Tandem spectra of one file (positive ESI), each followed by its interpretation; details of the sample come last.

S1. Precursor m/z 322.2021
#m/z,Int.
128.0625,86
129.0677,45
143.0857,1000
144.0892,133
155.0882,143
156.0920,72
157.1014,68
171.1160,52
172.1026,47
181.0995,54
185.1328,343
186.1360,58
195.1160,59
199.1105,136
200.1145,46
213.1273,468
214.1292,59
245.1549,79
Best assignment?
Ion formula probably C18H28NO4+. tR 389 s.
Fragment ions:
  143.0857 C11H11+
  157.1014 C12H13+
  171.1160 C13H15+
  185.1328 C14H17+
  195.1160 C15H15+
  213.1273 C15H17O+
  245.1549 C16H21O2+
Chance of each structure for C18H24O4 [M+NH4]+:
  CCC1(CC)c2ccccc2CC(C(=O)OC)C1C(=O)OC, p=0.15
  COC(=O)C1Cc2ccccc2C(C)(C(C)C)C1C(=O)OC, p=0.12
  none of these, p=0.73

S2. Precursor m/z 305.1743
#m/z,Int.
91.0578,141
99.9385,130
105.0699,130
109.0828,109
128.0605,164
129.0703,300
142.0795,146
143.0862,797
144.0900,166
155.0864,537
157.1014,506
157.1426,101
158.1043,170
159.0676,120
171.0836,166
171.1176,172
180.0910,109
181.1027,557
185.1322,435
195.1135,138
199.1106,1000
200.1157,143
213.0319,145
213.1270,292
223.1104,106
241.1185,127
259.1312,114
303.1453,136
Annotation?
Ion formula probably C18H25O4+. tR 391 s.
Fragment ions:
  105.0699 C8H9+
  129.0703 C10H9+
  143.0862 C11H11+
  155.0864 C12H11+
  157.1014 C12H13+
  171.1176 C13H15+
  185.1322 C14H17+
  199.1106 C14H15O+
  213.1270 C15H17O+
  223.1104 C16H15O+
  259.1312 C16H19O3+

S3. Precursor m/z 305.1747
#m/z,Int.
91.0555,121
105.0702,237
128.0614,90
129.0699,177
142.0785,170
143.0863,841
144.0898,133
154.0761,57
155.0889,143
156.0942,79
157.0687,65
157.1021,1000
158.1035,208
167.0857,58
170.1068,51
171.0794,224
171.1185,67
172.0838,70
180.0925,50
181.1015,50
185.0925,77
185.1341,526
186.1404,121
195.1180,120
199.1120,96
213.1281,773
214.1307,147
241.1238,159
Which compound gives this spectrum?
Ion formula probably C18H25O4+. This scan alone may not settle the call. tR 392 s.
Fragment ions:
  91.0555 C7H7+
  105.0702 C8H9+
  129.0699 C10H9+
  143.0863 C11H11+
  157.1021 C12H13+
  167.0857 C13H11+
  171.0794 C12H11O+
  171.1185 C13H15+
  185.1341 C14H17+
  195.1180 C15H15+
  199.1120 C14H15O+
  213.1281 C15H17O+
  241.1238 C16H17O2+

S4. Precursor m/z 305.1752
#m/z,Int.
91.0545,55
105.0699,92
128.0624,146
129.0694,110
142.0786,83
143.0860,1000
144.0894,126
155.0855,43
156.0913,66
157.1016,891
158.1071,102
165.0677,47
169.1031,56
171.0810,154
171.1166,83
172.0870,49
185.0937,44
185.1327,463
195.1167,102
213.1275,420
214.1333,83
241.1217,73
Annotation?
Ion formula probably C18H25O4+. This scan alone may not settle the call. tR 394 s.
Fragment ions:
  91.0545 C7H7+
  105.0699 C8H9+
  129.0694 C10H9+
  143.0860 C11H11+
  155.0855 C12H11+
  157.1016 C12H13+
  171.0810 C12H11O+
  171.1166 C13H15+
  185.1327 C14H17+
  195.1167 C15H15+
  213.1275 C15H17O+
  241.1217 C16H17O2+

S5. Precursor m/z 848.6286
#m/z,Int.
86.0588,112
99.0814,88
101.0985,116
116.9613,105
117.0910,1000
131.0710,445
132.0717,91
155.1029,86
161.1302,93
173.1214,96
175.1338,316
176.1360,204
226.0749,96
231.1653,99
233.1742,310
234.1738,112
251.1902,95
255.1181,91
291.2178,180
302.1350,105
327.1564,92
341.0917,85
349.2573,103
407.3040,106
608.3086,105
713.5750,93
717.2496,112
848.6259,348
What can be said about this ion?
Likely CC(O)COC(C)COC(C)COC(C)COC(C)COC(C)COC(C)COC(C)COC(C)COC(C)COC(C)COC(C)COC(C)COC(C)CO (C42H86O15, [M+NH4]+). tR 397 s.
Fragment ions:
  99.0814 C6H11O+
  117.0910 C6H13O2+
  131.0710 C6H11O3+
  175.1338 C9H19O3+
  233.1742 C12H25O4+
  255.1181 C20H15+
  291.2178 C15H31O5+
  349.2573 C18H37O6+
  848.6259 C42H90NO15+ precursor
Chance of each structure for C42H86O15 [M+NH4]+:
  CC(O)COC(C)COC(C)COC(C)COC(C)COC(C)COC(C)COC(C)COC(C)COC(C)COC(C)COC(C)COC(C)COC(C)CO, p=0.70
  none of these, p=0.30

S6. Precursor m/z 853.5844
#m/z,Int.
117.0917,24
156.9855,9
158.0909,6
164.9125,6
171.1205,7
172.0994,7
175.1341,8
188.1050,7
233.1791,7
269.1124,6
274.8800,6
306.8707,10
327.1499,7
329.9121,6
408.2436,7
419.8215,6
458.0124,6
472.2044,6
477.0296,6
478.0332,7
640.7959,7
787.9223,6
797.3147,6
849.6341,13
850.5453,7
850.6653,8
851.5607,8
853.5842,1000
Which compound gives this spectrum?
Ion formula probably C42H86NaO15+. This ion alone may not settle the call. tR 398 s.

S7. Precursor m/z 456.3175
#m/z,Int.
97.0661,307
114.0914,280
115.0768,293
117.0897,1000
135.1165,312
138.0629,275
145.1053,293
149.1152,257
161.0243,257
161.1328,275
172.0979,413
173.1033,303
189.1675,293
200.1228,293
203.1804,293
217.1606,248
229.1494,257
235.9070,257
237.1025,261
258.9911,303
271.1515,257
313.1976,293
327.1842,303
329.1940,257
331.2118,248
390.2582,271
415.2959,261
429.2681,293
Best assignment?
By mass alone: 161.1328 C12H17+, 115.0768 C6H11O2+, 97.0661 C6H9O+. No formula scored well. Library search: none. tR 414 s.

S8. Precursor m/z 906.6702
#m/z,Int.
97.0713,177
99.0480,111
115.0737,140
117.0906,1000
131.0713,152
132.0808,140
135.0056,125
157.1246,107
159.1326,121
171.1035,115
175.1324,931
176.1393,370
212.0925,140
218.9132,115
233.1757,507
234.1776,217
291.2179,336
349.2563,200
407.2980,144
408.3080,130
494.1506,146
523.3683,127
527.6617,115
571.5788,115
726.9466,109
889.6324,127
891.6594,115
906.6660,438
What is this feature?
By mass alone: 132.0808 C9H10N+. No formula scored well. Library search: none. tR 415 s.

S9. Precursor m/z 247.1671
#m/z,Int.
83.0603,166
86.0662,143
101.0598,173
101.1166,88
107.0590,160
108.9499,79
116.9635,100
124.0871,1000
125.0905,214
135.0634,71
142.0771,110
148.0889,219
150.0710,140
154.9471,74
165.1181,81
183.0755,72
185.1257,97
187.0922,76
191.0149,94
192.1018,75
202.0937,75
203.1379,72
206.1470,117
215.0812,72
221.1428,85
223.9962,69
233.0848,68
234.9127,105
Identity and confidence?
Ion formula probably C12H19N6+. The call may need more than this one scan. tR 421 s.
Fragment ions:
  83.0603 C4H7N2+
  124.0871 C6H10N3+

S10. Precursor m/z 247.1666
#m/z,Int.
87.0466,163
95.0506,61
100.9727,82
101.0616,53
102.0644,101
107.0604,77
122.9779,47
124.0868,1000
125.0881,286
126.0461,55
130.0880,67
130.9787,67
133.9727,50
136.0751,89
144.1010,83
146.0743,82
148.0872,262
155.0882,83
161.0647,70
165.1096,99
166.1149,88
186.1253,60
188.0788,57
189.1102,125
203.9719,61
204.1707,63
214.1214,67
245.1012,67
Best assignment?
Ion formula probably C12H19N6+. The call may need more than this one scan. tR 422 s.
Fragment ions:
  107.0604 C6H7N2+
  124.0868 C6H10N3+
  148.0872 C8H10N3+

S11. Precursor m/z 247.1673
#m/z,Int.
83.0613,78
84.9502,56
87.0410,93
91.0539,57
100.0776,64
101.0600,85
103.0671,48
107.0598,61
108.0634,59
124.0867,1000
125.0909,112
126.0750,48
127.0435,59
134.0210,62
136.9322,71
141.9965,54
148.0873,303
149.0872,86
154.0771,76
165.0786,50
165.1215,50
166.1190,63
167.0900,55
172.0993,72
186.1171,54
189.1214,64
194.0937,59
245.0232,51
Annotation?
Ion formula probably C12H19N6+. This scan alone may not settle the call. tR 454 s.
Fragment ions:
  83.0613 C4H7N2+
  91.0539 C7H7+
  107.0598 C6H7N2+
  124.0867 C6H10N3+
  148.0873 C8H10N3+

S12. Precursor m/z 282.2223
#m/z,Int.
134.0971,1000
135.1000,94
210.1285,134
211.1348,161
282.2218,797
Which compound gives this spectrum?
[M+H]+ of C20H27N; best candidate, uncertain: N-phenyl-4-(2,4,4-trimethylpentan-2-yl)aniline, CC(C)(C)CC(C)(C)c1ccc(Nc2ccccc2)cc1. Likely class: Benzene and substituted derivatives. tR 511 s.
Fragment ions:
  134.0971 C9H12N+
  210.1285 C15H16N+
  282.2218 C20H28N+ precursor
Chance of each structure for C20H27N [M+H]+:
  N-phenyl-4-(2,4,4-trimethylpentan-2-yl)aniline, CC(C)(C)CC(C)(C)c1ccc(Nc2ccccc2)cc1, p=0.58
  DBDPA, CC(C)(C)c1ccc(Nc2ccc(C(C)(C)C)cc2)cc1, p=0.10
  4-(2-methylheptan-2-yl)-N-phenylaniline, CCCCCC(C)(C)c1ccc(Nc2ccccc2)cc1, p=0.06
  none of these, p=0.26

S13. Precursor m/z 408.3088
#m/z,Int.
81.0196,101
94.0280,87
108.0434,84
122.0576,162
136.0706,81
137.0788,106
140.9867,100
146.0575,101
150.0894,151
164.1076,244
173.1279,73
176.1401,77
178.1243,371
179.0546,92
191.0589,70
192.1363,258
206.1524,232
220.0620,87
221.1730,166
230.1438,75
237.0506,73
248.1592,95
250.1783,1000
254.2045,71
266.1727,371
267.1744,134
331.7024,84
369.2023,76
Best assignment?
Ion formula probably C24H42NO4+. This scan alone may not settle the call. tR 514 s.

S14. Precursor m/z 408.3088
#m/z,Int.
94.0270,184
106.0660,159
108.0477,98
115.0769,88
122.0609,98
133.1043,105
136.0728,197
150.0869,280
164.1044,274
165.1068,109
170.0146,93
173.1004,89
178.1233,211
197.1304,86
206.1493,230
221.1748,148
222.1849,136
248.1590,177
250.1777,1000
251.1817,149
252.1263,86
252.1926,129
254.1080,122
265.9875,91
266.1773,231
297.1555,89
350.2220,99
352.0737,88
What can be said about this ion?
Ion formula probably C24H42NO4+. This scan alone may not settle the call. tR 516 s.

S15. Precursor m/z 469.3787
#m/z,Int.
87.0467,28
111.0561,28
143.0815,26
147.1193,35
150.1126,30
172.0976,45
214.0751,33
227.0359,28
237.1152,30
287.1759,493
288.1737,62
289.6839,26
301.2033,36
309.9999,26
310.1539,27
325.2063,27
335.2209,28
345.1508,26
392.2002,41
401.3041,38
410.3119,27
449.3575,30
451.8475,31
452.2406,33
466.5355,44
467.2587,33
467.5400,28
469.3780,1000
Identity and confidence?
By mass alone: 150.1126 C6H16NO3+, 111.0561 C5H7N2O+. No formula scored well. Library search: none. tR 517 s.

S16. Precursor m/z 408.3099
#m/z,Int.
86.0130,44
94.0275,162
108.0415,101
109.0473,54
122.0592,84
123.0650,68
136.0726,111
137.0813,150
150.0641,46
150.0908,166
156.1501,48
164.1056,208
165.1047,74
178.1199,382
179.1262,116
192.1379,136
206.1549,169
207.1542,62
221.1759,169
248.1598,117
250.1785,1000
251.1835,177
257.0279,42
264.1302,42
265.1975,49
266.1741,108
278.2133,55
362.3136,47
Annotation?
Ion formula probably C24H42NO4+. This scan alone may not settle the call. tR 519 s.
Fragment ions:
  94.0275 C5H4NO+
  122.0592 C7H8NO+
  123.0650 C4H11O4+
  137.0813 C5H13O4+
  150.0908 C9H12NO+
  192.1379 C12H18NO+
  206.1549 C13H20NO+
  221.1759 C11H25O4+
  250.1785 C15H24NO2+
  266.1741 C15H24NO3+
  278.2133 C17H28NO2+

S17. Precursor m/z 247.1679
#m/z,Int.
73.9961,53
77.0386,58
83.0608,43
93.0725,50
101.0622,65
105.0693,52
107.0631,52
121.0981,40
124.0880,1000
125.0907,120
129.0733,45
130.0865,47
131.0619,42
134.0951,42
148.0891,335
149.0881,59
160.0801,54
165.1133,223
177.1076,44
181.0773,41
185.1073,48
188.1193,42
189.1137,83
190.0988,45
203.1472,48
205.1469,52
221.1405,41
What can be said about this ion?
Ion formula probably C16H23O2+. This scan alone may not settle the call. tR 519 s.
Fragment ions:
  77.0386 C6H5+
  105.0693 C8H9+

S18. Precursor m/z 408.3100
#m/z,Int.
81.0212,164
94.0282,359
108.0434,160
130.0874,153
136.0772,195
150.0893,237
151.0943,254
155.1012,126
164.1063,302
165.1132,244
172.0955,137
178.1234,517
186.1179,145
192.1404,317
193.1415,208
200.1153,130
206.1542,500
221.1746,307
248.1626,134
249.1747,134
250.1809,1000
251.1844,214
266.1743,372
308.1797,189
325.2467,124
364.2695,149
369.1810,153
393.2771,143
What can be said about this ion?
Ion formula probably C24H42NO4+. tR 520 s.
Fragment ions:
  94.0282 C5H4NO+
  108.0434 C6H6NO+
  130.0874 C6H12NO2+
  136.0772 C8H10NO+
  164.1063 C10H14NO+
  165.1132 C7H17O4+
  178.1234 C11H16NO+
  206.1542 C13H20NO+
  221.1746 C11H25O4+
  250.1809 C15H24NO2+
  266.1743 C15H24NO3+

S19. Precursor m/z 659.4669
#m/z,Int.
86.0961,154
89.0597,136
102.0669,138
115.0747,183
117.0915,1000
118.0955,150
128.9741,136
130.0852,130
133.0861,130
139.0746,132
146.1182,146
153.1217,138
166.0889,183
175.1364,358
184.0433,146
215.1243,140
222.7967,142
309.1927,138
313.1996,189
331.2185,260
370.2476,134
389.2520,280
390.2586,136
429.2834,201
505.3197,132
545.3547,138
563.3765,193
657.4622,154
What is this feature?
By mass alone: 89.0597 C4H9O2+, 86.0961 C5H12N+. No formula scored well. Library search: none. tR 522 s.

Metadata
Mass spectrometer: maXis
Preparation in this study: Rhizosphere extracted with 80% methanol; maXis QTOF, C18 column, positive mode, 5 µL injection.
Run details: extract: 80% methanol; method: C18 column, positive mode, maXis; run type: medium control
Title: 2015 10 05 BacilliInteractions
Keywords: Bacillus Interaction Rhizosphere, Maize
